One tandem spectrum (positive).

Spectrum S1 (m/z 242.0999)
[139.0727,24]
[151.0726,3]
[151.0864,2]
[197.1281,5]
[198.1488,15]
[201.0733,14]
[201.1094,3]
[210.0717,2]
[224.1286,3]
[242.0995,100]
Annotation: Tentative composition C9H17NNaO5+. Estimated probability 0.75. Retention time: 1.0 min.
Peaks:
- 139.0727 = C6H12NaO2+
- 151.0726 = C7H12NaO2+
- 201.0733 = C7H14NaO5+
- 242.0995 = C9H17NNaO5+ precursor

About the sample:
Source given for the study: environmental samples
MS platform: Q Exactive
Preparation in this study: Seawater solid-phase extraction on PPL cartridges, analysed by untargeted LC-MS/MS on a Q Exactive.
Material: coastal sea water DOM
Extract: PPL solid-phase extraction
Project: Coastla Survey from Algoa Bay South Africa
